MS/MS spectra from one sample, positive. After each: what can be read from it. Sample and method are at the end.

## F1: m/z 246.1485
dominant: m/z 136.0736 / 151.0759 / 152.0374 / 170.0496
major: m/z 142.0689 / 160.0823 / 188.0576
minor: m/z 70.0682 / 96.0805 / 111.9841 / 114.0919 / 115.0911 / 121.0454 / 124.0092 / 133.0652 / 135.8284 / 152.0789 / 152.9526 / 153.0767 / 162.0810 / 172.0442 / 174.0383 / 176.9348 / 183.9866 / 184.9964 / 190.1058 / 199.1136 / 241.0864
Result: Small ions: 114.0919 C6H12NO+, 96.0805 C6H10N+. No confident formula. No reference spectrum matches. Retention 1.0 min.

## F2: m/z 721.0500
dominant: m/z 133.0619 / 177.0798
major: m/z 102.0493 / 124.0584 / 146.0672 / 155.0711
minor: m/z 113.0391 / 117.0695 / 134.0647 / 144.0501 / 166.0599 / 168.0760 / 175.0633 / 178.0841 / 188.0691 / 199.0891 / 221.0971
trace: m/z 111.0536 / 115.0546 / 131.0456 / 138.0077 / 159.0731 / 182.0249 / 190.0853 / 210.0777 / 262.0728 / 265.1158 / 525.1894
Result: Small ions: 117.0695 C9H9+, 113.0391 C9H5+. No confident formula. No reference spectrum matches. Retention 3.2 min.

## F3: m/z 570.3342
dominant: m/z 133.0881 / 177.1140
major: m/z 144.0786 / 146.0959 [C10H12N+] / 166.0912
minor: m/z 102.0692 / 117.0910 [C6H13O2+] / 124.0829 / 134.0911 / 155.1005 / 184.0739 / 188.1043 / 199.0988 / 210.1183 / 221.1406 / 222.1438 / 232.1353 / 254.1454 / 305.1592 [C14H25O7+] / 349.1870 / 391.1997 / 393.2103 / 419.2301 / 437.2375 / 479.2473 / 481.2675 [C26H42O6P+ (H11NO4 lost)]
Result: Tentatively the lipid LPC 18:1;O3 (C26H52NO10P, [M+H]+). This scan alone may not settle the call. (p = 0.61). Retention 3.0 min.

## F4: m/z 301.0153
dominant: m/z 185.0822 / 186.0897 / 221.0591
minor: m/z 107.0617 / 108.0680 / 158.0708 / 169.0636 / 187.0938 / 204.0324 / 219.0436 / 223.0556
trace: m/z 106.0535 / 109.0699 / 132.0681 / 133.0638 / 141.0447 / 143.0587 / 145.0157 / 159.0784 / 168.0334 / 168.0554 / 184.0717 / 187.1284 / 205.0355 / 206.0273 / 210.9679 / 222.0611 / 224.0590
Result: Mass differences fit SO3 to 221.0591. Formula candidates: C10H10ClN4O3S+ 0.09. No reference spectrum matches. Retention 0.6 min.

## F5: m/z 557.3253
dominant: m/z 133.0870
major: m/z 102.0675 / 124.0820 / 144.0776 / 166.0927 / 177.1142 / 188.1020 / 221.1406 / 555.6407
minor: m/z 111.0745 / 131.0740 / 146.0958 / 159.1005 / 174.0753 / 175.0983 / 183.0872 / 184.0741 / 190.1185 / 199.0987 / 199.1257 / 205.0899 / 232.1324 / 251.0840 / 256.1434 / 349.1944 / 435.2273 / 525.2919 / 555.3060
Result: Small ions: 146.0958 C10H12N+. No confident formula. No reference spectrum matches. Retention 3.0 min.

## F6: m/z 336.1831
dominant: m/z 247.0994 [C14H16ClN2+ (C4H11NO lost)]
major: m/z 158.1535 [C9H20NO+ (C9H7ClN2 lost)] / 179.0366 [C9H8ClN2+ (C9H19NO lost)] / 249.0960
minor: m/z 102.0948 / 164.0276 / 181.0353 / 191.0369 [C10H8ClN2+ (C8H19NO lost)] / 193.0326 / 205.0541 / 248.1040 / 250.1022 / 336.1808 [C18H27ClN3O+ precursor]
trace: m/z 75.0522 / 98.0996 / 116.9193 / 130.9977 / 156.0692 / 158.1871 / 159.1571 / 162.9144 / 173.8651 / 175.1254 [C10H20Cl+ (C8H7N3O lost)] / 179.0047 / 180.0401 / 226.9032 / 251.9903 / 323.2307
Result: Tentatively Hydroxychloroquine, CCN(CCO)CCCC(C)Nc1ccnc2cc(Cl)ccc12 (C18H26ClN3O, [M+H]+). Class: Quinolines and derivatives. This scan alone may not settle the call. (p = 0.53). Retention 2.0 min.
Possible structures for C18H26ClN3O [M+H]+ (probability): Hydroxychloroquine, CCN(CCO)CCCC(C)Nc1ccnc2cc(Cl)ccc12, p=53% | CCN(CCO)CCCC(C)Nc1ccnc2ccc(Cl)cc12, p=4% | something else, p=43%

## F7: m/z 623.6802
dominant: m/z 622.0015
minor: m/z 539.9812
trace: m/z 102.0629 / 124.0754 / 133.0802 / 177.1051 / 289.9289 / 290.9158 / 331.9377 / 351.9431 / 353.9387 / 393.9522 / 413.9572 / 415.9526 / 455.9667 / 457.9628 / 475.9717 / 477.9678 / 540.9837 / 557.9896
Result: Likely inorganic or metal-containing ion. (p = 0.80). Retention 3.0 min.

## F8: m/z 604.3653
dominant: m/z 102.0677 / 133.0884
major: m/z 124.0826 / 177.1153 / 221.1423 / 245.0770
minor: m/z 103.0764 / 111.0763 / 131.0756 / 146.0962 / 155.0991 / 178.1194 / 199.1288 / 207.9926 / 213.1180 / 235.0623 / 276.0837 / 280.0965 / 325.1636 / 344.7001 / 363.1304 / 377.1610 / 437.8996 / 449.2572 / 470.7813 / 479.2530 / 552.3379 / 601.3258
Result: Small ions: 146.0962 C10H12N+, 103.0764 C5H11O2+. No confident formula. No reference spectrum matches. Retention 2.9 min.

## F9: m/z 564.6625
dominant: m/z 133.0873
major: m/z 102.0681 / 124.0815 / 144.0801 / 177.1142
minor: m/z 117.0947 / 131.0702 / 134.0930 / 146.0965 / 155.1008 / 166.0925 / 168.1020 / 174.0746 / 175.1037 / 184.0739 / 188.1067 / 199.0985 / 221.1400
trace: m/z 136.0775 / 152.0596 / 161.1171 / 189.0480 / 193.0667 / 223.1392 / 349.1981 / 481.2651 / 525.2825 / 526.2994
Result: Small ions: 146.0965 C10H12N+, 144.0801 C10H10N+. No confident formula. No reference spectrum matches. Retention 3.0 min.

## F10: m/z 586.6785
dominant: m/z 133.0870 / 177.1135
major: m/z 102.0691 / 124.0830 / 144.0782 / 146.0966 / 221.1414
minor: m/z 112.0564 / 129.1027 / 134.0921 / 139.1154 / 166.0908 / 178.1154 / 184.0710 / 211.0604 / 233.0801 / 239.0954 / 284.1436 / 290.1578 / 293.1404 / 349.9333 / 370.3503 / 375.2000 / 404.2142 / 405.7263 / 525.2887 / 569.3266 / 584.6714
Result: Small ions: 146.0966 C10H12N+, 129.1027 C6H13N2O+. No confident formula. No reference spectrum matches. Retention 3.0 min.

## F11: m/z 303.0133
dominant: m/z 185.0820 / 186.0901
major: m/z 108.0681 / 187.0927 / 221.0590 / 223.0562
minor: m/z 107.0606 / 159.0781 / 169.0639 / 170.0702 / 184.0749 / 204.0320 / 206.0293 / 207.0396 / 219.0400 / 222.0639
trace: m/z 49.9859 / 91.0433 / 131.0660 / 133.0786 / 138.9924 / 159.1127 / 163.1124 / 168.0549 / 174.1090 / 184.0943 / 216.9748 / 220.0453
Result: Mass differences fit SO3 to 223.0562. Formula candidates: C10H12ClN4OS2+ 0.13; C12H13Cl2N2OS+ 0.09. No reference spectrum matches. Retention 0.8 min.

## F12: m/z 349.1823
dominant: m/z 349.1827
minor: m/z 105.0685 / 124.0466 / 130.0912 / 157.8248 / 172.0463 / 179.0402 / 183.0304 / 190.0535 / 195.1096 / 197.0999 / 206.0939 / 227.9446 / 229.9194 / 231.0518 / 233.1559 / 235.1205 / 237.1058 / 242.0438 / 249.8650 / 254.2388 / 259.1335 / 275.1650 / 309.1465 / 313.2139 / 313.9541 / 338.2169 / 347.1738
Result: Ion formula probably C14H30NaO8+. This ion alone may not settle the call. Retention 2.2 min.

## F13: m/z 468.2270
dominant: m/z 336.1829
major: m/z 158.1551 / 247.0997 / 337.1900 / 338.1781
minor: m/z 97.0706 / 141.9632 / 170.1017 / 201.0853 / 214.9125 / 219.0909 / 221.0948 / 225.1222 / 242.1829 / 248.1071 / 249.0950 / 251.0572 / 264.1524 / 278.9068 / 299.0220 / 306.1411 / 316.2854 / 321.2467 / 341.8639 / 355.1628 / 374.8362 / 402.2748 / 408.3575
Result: Mass differences fit C5H8O4 to 336.1829. Small ions: 170.1017 C6H12N5O+. No confident formula. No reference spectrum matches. Retention 2.3 min.

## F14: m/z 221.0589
dominant: m/z 108.0682 / 185.0824 [C10H9N4+ (HCl lost)] / 186.0900
major: m/z 107.0602 [C6H7N2+ (C4H3ClN2 lost)] / 221.0566 [C10H10ClN4+ precursor]
minor: m/z 89.0440 / 99.9948 [C4H3ClN+ (C6H7N3 lost)] / 105.0467 / 109.0710 / 120.0829 / 132.9205 / 135.0438 / 137.0496 / 142.9051 / 148.0211 / 152.9906 / 158.0686 / 159.0509 / 159.0791 / 169.0623 / 169.8765 / 170.0696 [C10H8N3+ (H2ClN lost)] / 187.0949
trace: m/z 78.9787 / 144.0551 [C8H6N3+ (C2H4ClN lost)] / 149.9400 / 156.1141 / 160.0900
Result: C10H10ClN4+; most likely C10H9ClN4 as [M+H]+. No structure assigned. (p = 0.77). Retention 0.5 min.
Possible structures for C10H9ClN4 [M+H]+ (probability): 4-N-(6-chloropyridazin-3-yl)benzene-1,4-diamine, Nc1ccc(Nc2ccc(Cl)nn2)cc1, p=22% | something else, p=78%

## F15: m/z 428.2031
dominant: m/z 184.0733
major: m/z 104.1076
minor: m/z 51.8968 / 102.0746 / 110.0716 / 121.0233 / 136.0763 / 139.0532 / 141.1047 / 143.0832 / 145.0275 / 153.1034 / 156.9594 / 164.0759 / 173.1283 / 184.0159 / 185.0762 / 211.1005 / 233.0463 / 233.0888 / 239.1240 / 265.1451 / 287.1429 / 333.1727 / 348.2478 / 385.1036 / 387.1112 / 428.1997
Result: Small ions: 136.0763 C8H10NO+, 104.1076 C5H14NO+. Commonly read as 104.1076 (choline), though other structures fit. No confident formula. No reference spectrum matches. Retention 2.6 min.

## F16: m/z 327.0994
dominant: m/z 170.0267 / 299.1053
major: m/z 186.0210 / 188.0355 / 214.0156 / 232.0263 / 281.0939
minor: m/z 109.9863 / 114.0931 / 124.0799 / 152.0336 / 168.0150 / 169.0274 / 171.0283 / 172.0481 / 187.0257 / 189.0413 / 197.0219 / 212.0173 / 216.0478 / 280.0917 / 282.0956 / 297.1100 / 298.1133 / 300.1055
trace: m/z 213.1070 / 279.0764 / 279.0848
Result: Mass differences fit CO to 299.1053, CH2O2 to 281.0939. No confident formula. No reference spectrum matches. Retention 1.0 min.

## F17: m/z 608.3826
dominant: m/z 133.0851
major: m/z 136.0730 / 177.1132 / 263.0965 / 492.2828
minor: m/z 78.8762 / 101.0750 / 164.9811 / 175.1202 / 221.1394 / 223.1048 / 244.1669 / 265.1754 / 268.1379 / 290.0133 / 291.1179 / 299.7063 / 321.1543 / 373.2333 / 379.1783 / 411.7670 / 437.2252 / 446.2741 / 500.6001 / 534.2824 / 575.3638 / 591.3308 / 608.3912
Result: Ion formula probably C26H58NO14+. Retention 2.7 min.

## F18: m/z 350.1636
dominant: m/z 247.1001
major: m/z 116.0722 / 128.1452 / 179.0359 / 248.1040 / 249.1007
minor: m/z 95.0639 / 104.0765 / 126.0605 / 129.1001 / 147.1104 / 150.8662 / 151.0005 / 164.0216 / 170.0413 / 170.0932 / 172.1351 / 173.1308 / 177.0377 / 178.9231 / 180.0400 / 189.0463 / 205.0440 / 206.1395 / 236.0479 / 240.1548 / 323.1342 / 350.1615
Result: Ion formula probably C18H25ClN3O2+. Much of the strong signal is not assigned to this ion. Retention 2.4 min.

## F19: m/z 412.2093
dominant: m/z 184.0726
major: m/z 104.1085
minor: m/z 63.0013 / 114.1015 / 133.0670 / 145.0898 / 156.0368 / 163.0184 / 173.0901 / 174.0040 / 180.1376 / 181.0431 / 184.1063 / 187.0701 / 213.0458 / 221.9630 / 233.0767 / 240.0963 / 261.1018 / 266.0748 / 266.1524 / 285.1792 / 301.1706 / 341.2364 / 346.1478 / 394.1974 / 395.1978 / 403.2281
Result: Mass differences fit H2O to 394.1974. Small ions: 114.1015 C5H12N3+. No confident formula. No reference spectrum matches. Retention 2.6 min.

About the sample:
Species: Homo sapiens
Acquired on: maXis
Preparation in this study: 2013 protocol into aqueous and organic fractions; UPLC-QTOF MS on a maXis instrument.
Method: organic extract, maXis
Material: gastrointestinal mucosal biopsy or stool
Title: Human dataset
Accession: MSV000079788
